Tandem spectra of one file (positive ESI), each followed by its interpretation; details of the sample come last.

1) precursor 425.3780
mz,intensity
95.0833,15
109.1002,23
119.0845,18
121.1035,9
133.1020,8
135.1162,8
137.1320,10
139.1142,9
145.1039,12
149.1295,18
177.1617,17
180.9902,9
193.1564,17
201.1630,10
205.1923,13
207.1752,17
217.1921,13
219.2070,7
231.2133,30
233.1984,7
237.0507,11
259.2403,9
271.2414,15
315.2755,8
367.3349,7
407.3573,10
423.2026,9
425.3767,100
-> Ion formula C30H49O+; adduct and structure open. RT = 526 s

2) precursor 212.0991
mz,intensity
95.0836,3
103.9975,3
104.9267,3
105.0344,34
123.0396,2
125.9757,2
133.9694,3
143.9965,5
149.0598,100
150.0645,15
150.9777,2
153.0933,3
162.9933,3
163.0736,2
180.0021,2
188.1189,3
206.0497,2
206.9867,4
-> Tentatively 2-(2-Hydroxyethoxy)ethyl benzoate, O=C(OCCOCCO)c1ccccc1 (C11H14O4, [M+H]+). The selected precursor is its M+1 isotope peak. (p = 0.67). RT = 744 s

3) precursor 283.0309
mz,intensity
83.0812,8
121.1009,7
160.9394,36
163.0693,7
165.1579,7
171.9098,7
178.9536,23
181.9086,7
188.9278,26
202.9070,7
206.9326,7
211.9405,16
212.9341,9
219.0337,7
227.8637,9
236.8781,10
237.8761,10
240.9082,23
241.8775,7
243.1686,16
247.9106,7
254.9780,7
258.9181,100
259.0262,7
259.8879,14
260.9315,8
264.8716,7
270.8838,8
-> Reads as inorganic or metal-containing ion. (p = 0.65). RT = 678 s

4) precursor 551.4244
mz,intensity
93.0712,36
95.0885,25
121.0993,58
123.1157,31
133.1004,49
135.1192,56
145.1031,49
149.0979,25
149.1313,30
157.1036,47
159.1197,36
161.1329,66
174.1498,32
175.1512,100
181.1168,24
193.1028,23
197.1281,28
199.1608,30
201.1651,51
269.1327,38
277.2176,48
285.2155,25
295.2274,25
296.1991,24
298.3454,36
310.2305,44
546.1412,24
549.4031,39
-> Ion formula probably C40H55O+. RT = 495 s

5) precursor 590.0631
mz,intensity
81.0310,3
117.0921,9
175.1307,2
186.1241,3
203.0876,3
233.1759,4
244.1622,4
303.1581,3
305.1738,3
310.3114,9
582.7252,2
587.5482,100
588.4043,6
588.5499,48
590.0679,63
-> Reads as inorganic or metal-containing ion. This scan alone may not settle the call. (p = 0.78). RT = 547 s

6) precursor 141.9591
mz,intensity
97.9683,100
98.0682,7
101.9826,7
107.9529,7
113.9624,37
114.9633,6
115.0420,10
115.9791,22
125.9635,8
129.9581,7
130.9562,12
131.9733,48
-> Reads as inorganic or metal-containing ion. (p = 0.80). RT = 780 s

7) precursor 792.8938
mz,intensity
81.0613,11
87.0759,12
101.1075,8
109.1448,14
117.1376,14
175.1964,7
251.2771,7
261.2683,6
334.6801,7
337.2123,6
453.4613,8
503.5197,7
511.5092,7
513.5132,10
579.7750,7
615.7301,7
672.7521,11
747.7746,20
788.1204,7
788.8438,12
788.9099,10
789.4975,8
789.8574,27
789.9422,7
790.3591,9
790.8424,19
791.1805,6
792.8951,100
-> Fragments with one fitting formula: 117.1376 C6H17N2+, 101.1075 C5H13N2+. Formula: undetermined. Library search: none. RT = 576 s

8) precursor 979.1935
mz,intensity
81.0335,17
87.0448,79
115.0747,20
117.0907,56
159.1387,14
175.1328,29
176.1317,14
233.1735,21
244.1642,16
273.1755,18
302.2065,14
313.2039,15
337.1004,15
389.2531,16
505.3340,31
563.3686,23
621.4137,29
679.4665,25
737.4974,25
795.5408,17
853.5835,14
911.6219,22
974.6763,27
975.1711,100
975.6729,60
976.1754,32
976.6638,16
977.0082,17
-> Fragments with one fitting formula: 87.0448 C4H7O2+, 81.0335 C5H5O+. Formula: undetermined. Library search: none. RT = 601 s

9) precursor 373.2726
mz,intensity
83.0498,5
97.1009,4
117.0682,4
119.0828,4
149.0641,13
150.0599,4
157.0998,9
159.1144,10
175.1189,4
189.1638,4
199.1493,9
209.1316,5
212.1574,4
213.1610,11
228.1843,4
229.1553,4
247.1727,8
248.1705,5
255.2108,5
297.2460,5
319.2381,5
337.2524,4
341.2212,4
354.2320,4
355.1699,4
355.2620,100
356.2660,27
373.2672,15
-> Likely formula C24H36O3 ([M+H]+, ion C24H37O3+). Class: Steroids and steroid derivatives. (p = 0.77). RT = 565 s.
Annotated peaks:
83.0498 = C5H7O+
97.1009 = C7H13+
255.2108 = C19H27+
355.2620 = C24H35O2+ (H2O lost)
Ranked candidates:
0.10 cholic acid, CC(CCC(=O)O)C1CCC2C3C(O)CC4CC(O)CCC4(C)C3CC(O)C12C as [M+H-2H2O]+
0.03 3beta,7beta-Dihydroxychol-5-en-24-oic Acid, CC(CCC(=O)O)C1CCC2C3C(O)C=C4CC(O)CCC4(C)C3CCC12C as [M+H-H2O]+
0.87 something else

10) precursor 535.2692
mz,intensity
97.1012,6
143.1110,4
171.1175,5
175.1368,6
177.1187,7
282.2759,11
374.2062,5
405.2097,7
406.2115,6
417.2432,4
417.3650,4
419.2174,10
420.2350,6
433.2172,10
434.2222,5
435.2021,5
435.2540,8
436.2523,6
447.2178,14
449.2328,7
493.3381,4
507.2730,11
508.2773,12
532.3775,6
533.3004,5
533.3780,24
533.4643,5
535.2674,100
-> Neutral losses: CO to 507.2730. Fragments with one fitting formula: 97.1012 C7H13+. Formula: undetermined. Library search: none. RT = 457 s

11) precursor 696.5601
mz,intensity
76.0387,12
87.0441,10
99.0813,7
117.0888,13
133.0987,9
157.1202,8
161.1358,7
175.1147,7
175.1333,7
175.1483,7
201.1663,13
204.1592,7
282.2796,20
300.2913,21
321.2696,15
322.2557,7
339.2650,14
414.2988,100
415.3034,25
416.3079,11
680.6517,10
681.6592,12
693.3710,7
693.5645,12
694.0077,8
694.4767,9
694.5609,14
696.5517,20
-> Ion formula probably C44H74NO5+. This scan alone may not settle the call. RT = 579 s

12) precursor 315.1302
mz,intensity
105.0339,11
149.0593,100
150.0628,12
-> Formula candidates: C12H19N4O6+ (score 0.10, explains 94%). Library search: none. RT = 723 s

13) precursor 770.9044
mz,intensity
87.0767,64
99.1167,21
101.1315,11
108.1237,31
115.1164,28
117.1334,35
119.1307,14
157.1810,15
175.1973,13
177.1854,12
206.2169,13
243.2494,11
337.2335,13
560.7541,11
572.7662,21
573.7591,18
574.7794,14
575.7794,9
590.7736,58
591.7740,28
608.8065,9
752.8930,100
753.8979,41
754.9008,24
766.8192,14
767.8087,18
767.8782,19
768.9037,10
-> Neutral losses: H2O to 752.8930. Fragments with one fitting formula: 101.1315 C7H17+, 99.1167 C7H15+. Formula: undetermined. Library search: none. RT = 574 s

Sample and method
Organism: Homo sapiens
Instrument: maXis
Material: feces
Dataset: Danone fermentation study
